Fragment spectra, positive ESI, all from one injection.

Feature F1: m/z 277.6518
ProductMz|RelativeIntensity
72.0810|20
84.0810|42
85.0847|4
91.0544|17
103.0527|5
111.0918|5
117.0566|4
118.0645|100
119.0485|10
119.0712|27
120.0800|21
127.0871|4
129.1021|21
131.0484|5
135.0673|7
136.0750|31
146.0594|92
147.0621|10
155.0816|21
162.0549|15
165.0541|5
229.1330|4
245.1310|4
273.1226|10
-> Small ions: 72.0810 C4H10N+. No formula scored well. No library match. It comes off at 3.4 min.

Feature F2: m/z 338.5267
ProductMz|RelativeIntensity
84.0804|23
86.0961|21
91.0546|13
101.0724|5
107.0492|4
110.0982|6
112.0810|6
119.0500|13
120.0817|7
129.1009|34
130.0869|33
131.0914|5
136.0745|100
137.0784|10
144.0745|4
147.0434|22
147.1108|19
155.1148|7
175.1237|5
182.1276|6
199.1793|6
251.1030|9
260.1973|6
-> Small ions: 91.0546 C7H7+, 86.0961 C5H12N+, 84.0804 C5H10N+. Commonly read as 86.0961 (leucine or isoleucine immonium), 84.0804 (lysine or pipecolate immonium), though other structures fit. No formula scored well. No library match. It comes off at 3.4 min.

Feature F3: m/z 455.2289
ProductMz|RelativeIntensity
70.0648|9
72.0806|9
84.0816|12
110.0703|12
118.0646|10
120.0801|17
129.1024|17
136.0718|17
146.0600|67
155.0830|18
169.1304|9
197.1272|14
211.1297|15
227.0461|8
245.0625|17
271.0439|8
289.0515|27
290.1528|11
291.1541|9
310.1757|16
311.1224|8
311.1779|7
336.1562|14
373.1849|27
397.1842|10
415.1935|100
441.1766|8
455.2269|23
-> Small ions: 129.1024 C6H13N2O+, 120.0801 C8H10N+, 118.0646 C8H8N+, 110.0703 C5H8N3+, 72.0806 C4H10N+, 70.0648 C4H8N+. Commonly read as 120.0801 (phenylalanine immonium), though other structures fit. No formula scored well. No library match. It comes off at 3.5 min.

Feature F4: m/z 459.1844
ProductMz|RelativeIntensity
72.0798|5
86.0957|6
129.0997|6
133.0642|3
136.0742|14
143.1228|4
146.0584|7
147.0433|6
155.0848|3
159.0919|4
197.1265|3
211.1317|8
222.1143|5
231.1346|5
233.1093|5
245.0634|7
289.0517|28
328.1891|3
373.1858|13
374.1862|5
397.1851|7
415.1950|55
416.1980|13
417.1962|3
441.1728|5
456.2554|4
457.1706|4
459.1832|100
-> Precursor loses CO2 to 415.1950. Small ions: 155.0848 C12H11+, 86.0957 C5H12N+, 72.0798 C4H10N+. Formula candidates: C23H25F2N4O4+ (score 0.27, explains 86%). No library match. It comes off at 3.5 min.

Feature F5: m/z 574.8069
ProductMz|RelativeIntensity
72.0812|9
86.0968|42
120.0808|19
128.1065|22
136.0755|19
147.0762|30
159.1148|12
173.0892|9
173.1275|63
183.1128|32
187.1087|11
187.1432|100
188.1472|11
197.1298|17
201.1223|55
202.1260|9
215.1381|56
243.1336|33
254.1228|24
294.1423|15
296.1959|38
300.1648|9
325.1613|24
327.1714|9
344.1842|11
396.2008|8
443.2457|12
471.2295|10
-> Small ions: 147.0762 C5H11N2O3+, 136.0755 C8H10NO+, 120.0808 C8H10N+, 86.0968 C5H12N+, 72.0812 C4H10N+. Commonly read as 136.0755 (tyrosine immonium), 120.0808 (phenylalanine immonium), 86.0968 (leucine or isoleucine immonium), though other structures fit. No formula scored well. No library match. It comes off at 3.5 min.

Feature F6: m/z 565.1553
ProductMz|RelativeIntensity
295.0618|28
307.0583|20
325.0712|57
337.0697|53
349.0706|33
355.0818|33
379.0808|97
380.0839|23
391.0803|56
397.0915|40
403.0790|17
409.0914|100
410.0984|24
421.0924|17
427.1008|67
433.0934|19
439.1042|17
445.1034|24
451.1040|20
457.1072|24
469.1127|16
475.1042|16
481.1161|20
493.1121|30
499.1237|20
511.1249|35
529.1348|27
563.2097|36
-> Composition C26H29O14+; not identified further. It comes off at 3.5 min.

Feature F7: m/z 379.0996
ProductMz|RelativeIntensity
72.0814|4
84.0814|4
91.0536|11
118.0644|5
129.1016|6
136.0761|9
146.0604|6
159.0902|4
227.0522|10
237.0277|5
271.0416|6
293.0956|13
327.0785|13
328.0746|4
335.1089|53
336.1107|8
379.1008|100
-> Precursor loses CO2 to 335.1089. Small ions: 136.0761 C8H10NO+, 118.0644 C8H8N+, 91.0536 C7H7+, 84.0814 C5H10N+, 72.0814 C4H10N+. Commonly read as 136.0761 (tyrosine immonium), 91.0536 (benzyl or tropylium), though other structures fit. No formula scored well. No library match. It comes off at 3.6 min.

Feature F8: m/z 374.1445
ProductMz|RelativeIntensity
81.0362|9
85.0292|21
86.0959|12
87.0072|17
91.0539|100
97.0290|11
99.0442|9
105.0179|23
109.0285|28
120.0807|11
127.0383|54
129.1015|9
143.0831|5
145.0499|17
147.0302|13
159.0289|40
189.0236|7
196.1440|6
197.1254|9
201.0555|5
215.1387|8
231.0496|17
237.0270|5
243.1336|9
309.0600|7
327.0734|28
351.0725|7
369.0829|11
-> Tentatively O=C(O)CC(=O)OCC1OC(OCc2ccccc2)C(O)C(O)C1O or a related isomer (C16H20O9, [M+NH4]+). It comes off at 3.6 min.
Peak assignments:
  87.0072: C3H3O3+
  91.0539: C7H7+
  97.0290: C5H5O2+
  99.0442: C5H7O2+
  105.0179: C3H5O4+
  109.0285: C6H5O2+
  127.0383: C6H7O3+
  145.0499: C6H9O4+
  159.0289: C6H7O5+
  189.0236: C3H9O9+ loss of C13H15N
  231.0496: C9H11O7+ loss of C7H13NO2
Candidates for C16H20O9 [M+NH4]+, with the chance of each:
  O=C(O)CC(=O)OCC1OC(OCc2ccccc2)C(O)C(O)C1O 0.60
  none of these 0.40

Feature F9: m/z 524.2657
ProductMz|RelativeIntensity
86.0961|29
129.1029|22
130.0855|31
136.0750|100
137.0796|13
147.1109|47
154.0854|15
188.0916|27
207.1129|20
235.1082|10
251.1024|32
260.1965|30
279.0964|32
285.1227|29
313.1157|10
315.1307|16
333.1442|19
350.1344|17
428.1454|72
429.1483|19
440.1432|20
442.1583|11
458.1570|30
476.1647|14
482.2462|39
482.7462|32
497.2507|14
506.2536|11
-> Precursor loses H2O to 506.2536. Small ions: 86.0961 C5H12N+. Commonly read as 86.0961 (leucine or isoleucine immonium), though other structures fit. No formula scored well. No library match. It comes off at 3.6 min.

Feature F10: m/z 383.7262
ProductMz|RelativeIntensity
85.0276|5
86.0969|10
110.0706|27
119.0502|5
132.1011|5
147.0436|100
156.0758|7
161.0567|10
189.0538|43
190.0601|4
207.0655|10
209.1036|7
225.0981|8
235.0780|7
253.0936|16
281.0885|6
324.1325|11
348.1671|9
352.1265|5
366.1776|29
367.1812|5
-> Small ions: 156.0758 C6H10N3O2+, 110.0706 C5H8N3+, 86.0969 C5H12N+. Commonly read as 110.0706 (histidine immonium), though other structures fit. No formula scored well. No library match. It comes off at 3.6 min.

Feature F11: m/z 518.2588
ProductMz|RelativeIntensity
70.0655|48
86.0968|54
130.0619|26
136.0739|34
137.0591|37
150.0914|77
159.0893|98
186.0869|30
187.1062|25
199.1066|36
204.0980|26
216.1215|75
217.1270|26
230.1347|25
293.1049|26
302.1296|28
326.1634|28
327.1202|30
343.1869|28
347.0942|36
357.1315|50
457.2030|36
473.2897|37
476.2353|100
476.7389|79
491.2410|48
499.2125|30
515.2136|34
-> Small ions: 150.0914 C9H12NO+, 86.0968 C5H12N+, 70.0655 C4H8N+. Commonly read as 86.0968 (leucine or isoleucine immonium), 70.0655 (proline immonium), though other structures fit. No formula scored well. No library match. It comes off at 3.7 min.

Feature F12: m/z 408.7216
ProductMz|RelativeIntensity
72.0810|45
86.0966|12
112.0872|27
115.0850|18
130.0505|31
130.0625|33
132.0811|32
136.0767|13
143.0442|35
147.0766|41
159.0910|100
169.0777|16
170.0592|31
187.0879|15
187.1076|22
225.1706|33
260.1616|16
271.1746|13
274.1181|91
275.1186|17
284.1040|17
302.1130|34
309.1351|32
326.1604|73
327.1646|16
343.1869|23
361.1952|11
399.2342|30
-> Small ions: 159.0910 C10H11N2+, 143.0442 C5H7N2O3+, 132.0811 C9H10N+, 86.0966 C5H12N+, 72.0810 C4H10N+. Commonly read as 159.0910 (tryptophan immonium), though other structures fit. No formula scored well. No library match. It comes off at 3.7 min.

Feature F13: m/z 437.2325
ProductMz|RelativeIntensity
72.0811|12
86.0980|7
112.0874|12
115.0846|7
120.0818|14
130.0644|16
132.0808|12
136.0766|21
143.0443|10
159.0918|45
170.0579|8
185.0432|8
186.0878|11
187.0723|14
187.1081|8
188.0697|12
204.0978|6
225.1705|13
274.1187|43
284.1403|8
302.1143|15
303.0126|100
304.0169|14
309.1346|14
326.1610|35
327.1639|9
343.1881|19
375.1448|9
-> Small ions: 159.0918 C10H11N2+, 143.0443 C5H7N2O3+, 132.0808 C9H10N+, 130.0644 C9H8N+, 72.0811 C4H10N+. Commonly read as 159.0918 (tryptophan immonium), 130.0644 (indole methylene), though other structures fit. No formula scored well. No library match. It comes off at 3.7 min.

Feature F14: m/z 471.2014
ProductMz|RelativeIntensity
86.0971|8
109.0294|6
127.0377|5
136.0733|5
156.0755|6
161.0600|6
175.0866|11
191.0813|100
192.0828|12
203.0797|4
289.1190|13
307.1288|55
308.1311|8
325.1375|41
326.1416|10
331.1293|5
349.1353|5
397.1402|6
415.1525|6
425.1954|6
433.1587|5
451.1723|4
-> Composition C26H31O8+; not identified further. This scan alone may not settle the call. Much of the strong signal is not assigned to this ion. It comes off at 3.8 min.

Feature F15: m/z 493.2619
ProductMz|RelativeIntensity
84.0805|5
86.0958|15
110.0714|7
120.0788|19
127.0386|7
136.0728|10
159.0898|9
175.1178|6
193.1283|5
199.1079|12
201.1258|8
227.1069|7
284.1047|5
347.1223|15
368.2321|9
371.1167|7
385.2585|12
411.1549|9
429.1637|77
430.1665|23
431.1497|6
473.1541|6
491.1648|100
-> Small ions: 86.0958 C5H12N+, 84.0805 C5H10N+. Commonly read as 86.0958 (leucine or isoleucine immonium), though other structures fit. No formula scored well. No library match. It comes off at 3.8 min.

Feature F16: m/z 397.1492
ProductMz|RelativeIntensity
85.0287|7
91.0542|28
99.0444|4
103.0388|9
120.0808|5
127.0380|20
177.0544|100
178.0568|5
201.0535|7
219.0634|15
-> C19H25O9+; most likely C19H24O9 as [M+H]+. No structure assigned. It comes off at 3.8 min.
Peak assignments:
  85.0287: C4H5O2+
  91.0542: C7H7+
  99.0444: C5H7O2+
  103.0388: C4H7O3+
  127.0380: C6H7O3+
  177.0544: C10H9O3+
  201.0535: C12H9O3+ loss of C7H16O6
  219.0634: C12H11O4+ loss of C7H14O5

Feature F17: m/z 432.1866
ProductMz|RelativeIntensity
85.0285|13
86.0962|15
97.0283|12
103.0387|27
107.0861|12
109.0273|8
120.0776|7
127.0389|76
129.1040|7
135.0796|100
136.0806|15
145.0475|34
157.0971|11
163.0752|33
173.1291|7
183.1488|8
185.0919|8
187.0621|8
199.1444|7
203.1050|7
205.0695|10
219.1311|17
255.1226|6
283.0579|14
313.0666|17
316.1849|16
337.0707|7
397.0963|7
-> Ion formula probably C19H30NO10+. It comes off at 3.8 min.
Peak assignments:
  85.0285: C4H5O2+
  86.0962: C5H12N+
  97.0283: C5H5O2+
  103.0387: C4H7O3+
  107.0861: C8H11+
  109.0273: C6H5O2+
  127.0389: C6H7O3+
  135.0796: C9H11O+
  163.0752: C10H11O2+
  205.0695: C8H13O6+
  255.1226: C13H19O5+ loss of C6H11NO5

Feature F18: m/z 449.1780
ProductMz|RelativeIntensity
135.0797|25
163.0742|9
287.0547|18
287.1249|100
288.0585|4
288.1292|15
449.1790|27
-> C21H30NaO9+; most likely C21H30O9 as [M+Na]+. No structure assigned. It comes off at 3.8 min.
Peak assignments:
  135.0797: C9H11O+
  163.0742: C10H11O2+
  287.1249: C15H20NaO4+ loss of C6H10O5
  449.1790: precursor

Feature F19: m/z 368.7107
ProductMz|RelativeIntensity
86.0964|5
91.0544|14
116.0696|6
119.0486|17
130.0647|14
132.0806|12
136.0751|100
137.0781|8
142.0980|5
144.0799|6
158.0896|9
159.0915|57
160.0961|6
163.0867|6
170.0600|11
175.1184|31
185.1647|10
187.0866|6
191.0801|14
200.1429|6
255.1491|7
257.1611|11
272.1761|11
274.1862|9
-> Small ions: 159.0915 C10H11N2+, 144.0799 C10H10N+, 132.0806 C9H10N+, 130.0647 C9H8N+, 116.0696 C5H10NO2+, 91.0544 C7H7+. Commonly read as 159.0915 (tryptophan immonium), though other structures fit. No formula scored well. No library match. It comes off at 3.9 min.

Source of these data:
Source given for the study: food metagenome
Mass spectrometer: maXis
Preparation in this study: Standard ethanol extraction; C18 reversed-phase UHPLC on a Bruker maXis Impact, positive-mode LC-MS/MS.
Material: homemade fig jam
Extract: ethanol
Method: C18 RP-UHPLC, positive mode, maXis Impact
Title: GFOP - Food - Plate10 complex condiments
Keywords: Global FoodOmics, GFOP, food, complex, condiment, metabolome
